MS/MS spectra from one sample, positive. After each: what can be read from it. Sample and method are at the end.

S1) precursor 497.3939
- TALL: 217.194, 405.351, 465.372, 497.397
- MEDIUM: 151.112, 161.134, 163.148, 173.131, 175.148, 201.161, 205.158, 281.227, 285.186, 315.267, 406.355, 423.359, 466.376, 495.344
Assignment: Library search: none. Ranked ion formulas (unconfirmed): C33H53O3+ (91% of fragment height). tR 799 s.

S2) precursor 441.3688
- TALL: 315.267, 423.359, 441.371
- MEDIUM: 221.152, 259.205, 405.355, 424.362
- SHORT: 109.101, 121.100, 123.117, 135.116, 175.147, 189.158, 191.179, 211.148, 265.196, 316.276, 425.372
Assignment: Likely formula C30H48O2 ([M+H]+, ion C30H49O2+). This scan alone may not settle the call. (p = 0.82). tR 791 s.
Peak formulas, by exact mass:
- 441.371 precursor
- 423.359 C30H47O+
- 405.355 C30H45+
- 315.267 C22H35O+
- 259.205 C18H27O+
- 221.152 C14H21O2+
- 211.148 C16H19+
- 109.101 C8H13+

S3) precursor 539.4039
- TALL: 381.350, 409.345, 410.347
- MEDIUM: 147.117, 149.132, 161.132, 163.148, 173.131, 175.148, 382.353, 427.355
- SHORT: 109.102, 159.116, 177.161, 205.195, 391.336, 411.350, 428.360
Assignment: Likely formula C33H56O4 ([M+Na]+, ion C33H56NaO4+). This ion alone may not settle the call. (p = 0.82). tR 780 s.
Peak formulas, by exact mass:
- 147.117 C11H15+
- 109.102 C8H13+

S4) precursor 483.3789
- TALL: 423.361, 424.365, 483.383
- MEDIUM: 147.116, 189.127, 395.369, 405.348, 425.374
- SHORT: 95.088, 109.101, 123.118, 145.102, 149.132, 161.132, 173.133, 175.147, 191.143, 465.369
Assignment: Best ion formula, uncertain: C32H51O3+. May be an in-source fragment. (p = 0.72). tR 802 s.
Peak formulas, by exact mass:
- 483.383 precursor
- 465.369 C32H49O2+
- 425.374 C30H49O+
- 423.361 C30H47O+
- 405.348 C30H45+
- 395.369 C29H47+
- 191.143 C13H19O+
- 189.127 C13H17O+
- 173.133 C13H17+
- 147.116 C11H15+
- 145.102 C11H13+
- 109.101 C8H13+

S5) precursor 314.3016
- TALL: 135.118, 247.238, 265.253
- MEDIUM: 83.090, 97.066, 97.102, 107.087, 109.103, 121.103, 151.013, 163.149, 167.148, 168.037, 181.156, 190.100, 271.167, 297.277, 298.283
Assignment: A weak lead: FA 18:1 methyl ester, C19H36O2, [M+NH4]+. This scan alone may not settle the call. (p = 0.55). tR 791 s.
Peak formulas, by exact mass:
- 297.277 C19H37O2+
- 265.253 C18H33O+
- 109.103 C8H13+
- 107.087 C8H11+
- 97.102 C7H13+
- 97.066 C6H9O+

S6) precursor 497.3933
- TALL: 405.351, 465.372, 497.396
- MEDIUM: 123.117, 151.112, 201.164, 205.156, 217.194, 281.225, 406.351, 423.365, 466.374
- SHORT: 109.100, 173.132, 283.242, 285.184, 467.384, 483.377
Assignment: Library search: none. Ranked ion formulas (unconfirmed): C28H53N2O5+ (93% of fragment height). tR 803 s.

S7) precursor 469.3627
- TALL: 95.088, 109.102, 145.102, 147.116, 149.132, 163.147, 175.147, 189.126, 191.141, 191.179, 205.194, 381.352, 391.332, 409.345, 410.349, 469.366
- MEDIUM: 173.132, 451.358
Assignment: Best ion formula, uncertain: C31H49O3+. This scan alone may not settle the call. (p = 0.77). tR 802 s.
Peak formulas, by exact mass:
- 469.366 precursor
- 451.358 C31H47O2+
- 409.345 C29H45O+
- 391.332 C29H43+
- 381.352 C28H45+
- 205.194 C15H25+
- 191.141 C13H19O+
- 189.126 C13H17O+
- 173.132 C13H17+
- 147.116 C11H15+
- 145.102 C11H13+
- 109.102 C8H13+

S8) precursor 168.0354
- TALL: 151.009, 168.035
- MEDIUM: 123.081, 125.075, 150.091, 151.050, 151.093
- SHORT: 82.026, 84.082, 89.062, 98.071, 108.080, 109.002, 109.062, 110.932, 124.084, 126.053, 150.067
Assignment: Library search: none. No formula scored well. Mass differences fit NH3 to 151.009. tR 794 s.

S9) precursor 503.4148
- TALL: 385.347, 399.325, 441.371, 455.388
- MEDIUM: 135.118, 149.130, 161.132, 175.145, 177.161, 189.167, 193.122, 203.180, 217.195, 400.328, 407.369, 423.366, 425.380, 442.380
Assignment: Best ion formula, uncertain: C31H55N2O3+. This ion alone may not settle the call. (p = 0.77). tR 786 s.
Peak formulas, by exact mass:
- 441.371 C30H49O2+
- 425.380 C30H49O+
- 423.366 C30H47O+
- 407.369 C30H47+
- 399.325 C27H43O2+
- 385.347 C27H45O+
- 217.195 C16H25+
- 203.180 C15H23+
- 193.122 C12H17O2+
- 177.161 C8H21N2O2+

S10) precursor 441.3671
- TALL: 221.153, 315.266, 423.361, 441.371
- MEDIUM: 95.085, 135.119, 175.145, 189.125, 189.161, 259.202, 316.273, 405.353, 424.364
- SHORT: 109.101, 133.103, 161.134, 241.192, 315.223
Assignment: Likely formula C30H48O2 ([M+H]+, ion C30H49O2+). This scan alone may not settle the call. (p = 0.83). tR 790 s.
Peak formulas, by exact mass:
- 441.371 precursor
- 423.361 C30H47O+
- 405.353 C30H45+
- 315.266 C22H35O+
- 259.202 C18H27O+
- 221.153 C14H21O2+
- 189.125 C13H17O+
- 109.101 C8H13+
- 95.085 C7H11+

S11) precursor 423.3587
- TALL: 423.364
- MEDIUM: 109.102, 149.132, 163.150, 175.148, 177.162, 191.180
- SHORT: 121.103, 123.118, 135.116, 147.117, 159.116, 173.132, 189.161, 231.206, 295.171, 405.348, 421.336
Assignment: Composition C30H47O+; not identified further. This scan alone may not settle the call. (p = 0.97). tR 782 s.
Peak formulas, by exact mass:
- 423.364 precursor
- 405.348 C30H45+
- 177.162 C13H21+
- 173.132 C13H17+
- 159.116 C12H15+
- 147.117 C11H15+
- 109.102 C8H13+

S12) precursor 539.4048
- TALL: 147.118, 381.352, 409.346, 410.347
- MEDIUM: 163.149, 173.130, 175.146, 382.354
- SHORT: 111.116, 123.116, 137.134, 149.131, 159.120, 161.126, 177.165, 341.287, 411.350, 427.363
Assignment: Best ion formula, uncertain: C33H56NaO4+. This ion alone may not settle the call. (p = 0.63). tR 783 s.
Peak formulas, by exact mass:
- 341.287 C24H37O+
- 177.165 C13H21+
- 147.118 C11H15+
- 137.134 C10H17+
- 111.116 C8H15+

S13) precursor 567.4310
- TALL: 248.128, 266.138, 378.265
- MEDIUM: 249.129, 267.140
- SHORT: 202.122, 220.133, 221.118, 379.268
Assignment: Likely formula C32H55NO6 ([M+NH4]+, ion C32H59N2O6+). (p = 0.74). tR 782 s.
Peak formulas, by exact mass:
- 378.265 C22H36NO4+
- 266.138 C14H20NO4+
- 248.128 C14H18NO3+
- 220.133 C13H18NO2+
- 202.122 C13H16NO+

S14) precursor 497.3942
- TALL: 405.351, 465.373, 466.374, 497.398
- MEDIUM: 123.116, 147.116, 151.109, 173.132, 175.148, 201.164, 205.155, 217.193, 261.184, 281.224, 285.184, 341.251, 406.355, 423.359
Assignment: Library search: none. Ranked ion formulas (unconfirmed): C28H53N2O5+ (92% of fragment height). tR 801 s.

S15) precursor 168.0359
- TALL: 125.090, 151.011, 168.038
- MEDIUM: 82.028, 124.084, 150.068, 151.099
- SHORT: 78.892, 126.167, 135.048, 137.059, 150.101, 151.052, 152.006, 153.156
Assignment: Best ion formula, uncertain: C4H7N3NaO3+. (p = 0.63). tR 797 s.
Ranked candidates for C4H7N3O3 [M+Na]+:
- N-(carbamoylcarbamoyl)acetamide, CC(=O)NC(=O)NC(N)=O, p=0.50
- other, p=0.50
Peak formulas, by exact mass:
- 168.038 precursor
- 151.011 C4H4N2NaO3+
- 82.028 C4H4NO+

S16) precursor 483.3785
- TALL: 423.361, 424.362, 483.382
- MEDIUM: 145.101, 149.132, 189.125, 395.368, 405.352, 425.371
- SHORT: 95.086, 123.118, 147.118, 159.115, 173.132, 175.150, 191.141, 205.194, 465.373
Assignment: Best ion formula, uncertain: C32H51O3+. May be an in-source fragment. (p = 0.80). tR 801 s.
Peak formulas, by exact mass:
- 483.382 precursor
- 465.373 C32H49O2+
- 423.361 C30H47O+
- 405.352 C30H45+
- 395.368 C29H47+
- 205.194 C15H25+
- 191.141 C13H19O+
- 189.125 C13H17O+
- 173.132 C13H17+
- 159.115 C12H15+
- 147.118 C11H15+
- 145.101 C11H13+
- 95.086 C7H11+

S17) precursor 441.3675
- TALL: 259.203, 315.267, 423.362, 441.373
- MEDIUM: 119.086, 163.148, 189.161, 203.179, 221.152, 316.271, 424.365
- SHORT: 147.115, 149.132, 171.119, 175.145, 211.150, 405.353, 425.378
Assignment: Likely formula C30H48O2 ([M+H]+, ion C30H49O2+). This scan alone may not settle the call. (p = 0.79). tR 789 s.
Peak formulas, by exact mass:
- 441.373 precursor
- 423.362 C30H47O+
- 405.353 C30H45+
- 315.267 C22H35O+
- 259.203 C18H27O+
- 221.152 C14H21O2+
- 211.150 C16H19+
- 203.179 C15H23+
- 189.161 C14H21+
- 147.115 C11H15+
- 119.086 C9H11+

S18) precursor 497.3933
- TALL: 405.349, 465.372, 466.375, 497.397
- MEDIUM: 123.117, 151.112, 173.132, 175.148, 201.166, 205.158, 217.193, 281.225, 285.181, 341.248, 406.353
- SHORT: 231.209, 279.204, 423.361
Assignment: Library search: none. Ranked ion formulas (unconfirmed): C33H53O3+ (92% of fragment height). tR 800 s.

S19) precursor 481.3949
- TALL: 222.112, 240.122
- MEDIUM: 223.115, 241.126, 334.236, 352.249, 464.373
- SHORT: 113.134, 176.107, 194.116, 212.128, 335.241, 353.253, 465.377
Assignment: Likely formula C28H49NO4 ([M+NH4]+, ion C28H53N2O4+). This scan alone may not settle the call. (p = 0.75). tR 785 s.
Peak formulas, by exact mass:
- 464.373 C28H50NO4+
- 352.249 C20H34NO4+
- 240.122 C12H18NO4+
- 222.112 C12H16NO3+
- 212.128 C11H18NO3+
- 194.116 C11H16NO2+
- 113.134 C8H17+

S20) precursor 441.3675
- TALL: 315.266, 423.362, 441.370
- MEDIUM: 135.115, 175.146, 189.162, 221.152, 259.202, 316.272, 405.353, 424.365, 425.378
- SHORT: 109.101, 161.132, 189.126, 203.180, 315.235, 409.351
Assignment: Likely formula C30H48O2 ([M+H]+, ion C30H49O2+). This scan alone may not settle the call. (p = 0.73). tR 789 s.
Peak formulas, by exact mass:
- 441.370 precursor
- 423.362 C30H47O+
- 405.353 C30H45+
- 315.266 C22H35O+
- 315.235 C21H31O2+
- 259.202 C18H27O+
- 221.152 C14H21O2+
- 203.180 C15H23+
- 189.162 C14H21+
- 189.126 C13H17O+
- 109.101 C8H13+

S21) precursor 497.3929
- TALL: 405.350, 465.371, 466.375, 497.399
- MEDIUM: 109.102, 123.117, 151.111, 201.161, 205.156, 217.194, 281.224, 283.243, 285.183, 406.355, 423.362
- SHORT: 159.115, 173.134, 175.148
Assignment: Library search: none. Ranked ion formulas (unconfirmed): C28H53N2O5+ (96% of fragment height). Low-mass fragments fit 109.102 C8H13+. tR 801 s.

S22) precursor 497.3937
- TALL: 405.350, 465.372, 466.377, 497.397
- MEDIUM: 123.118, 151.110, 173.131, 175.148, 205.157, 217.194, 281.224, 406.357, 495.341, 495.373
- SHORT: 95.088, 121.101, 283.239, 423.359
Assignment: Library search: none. Ranked ion formulas (unconfirmed): C28H53N2O5+ (89% of fragment height). tR 799 s.

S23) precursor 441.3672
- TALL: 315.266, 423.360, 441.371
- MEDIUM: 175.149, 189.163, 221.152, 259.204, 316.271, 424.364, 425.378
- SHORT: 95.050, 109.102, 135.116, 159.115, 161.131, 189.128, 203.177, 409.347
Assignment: Best ion formula, uncertain: C30H49O2+. This scan alone may not settle the call. (p = 0.70). tR 788 s.
Peak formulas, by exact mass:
- 441.371 precursor
- 423.360 C30H47O+
- 409.347 C29H45O+
- 315.266 C22H35O+
- 259.204 C18H27O+
- 221.152 C14H21O2+
- 203.177 C15H23+
- 189.163 C14H21+
- 189.128 C13H17O+
- 159.115 C12H15+
- 109.102 C8H13+
- 95.050 C6H7O+

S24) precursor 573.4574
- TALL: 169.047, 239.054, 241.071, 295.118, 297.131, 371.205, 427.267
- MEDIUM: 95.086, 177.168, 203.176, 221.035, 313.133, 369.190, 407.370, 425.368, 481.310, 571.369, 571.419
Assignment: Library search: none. No formula scored well. Low-mass fragments fit 95.086 C7H11+. tR 798 s.

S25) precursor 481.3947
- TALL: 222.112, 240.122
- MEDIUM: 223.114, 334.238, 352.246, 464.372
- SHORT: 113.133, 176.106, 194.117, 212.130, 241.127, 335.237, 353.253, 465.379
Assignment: Likely formula C28H49NO4 ([M+NH4]+, ion C28H53N2O4+). This scan alone may not settle the call. (p = 0.77). tR 786 s.
Peak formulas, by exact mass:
- 464.372 C28H50NO4+
- 352.246 C20H34NO4+
- 240.122 C12H18NO4+
- 222.112 C12H16NO3+
- 212.130 C11H18NO3+
- 194.117 C11H16NO2+
- 113.133 C8H17+

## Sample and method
Source given for the study: eudicotyledons
Instrument: Maxis II q-TOF
Preparation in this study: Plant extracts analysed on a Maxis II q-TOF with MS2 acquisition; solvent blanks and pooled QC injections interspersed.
Title: Various plant parts
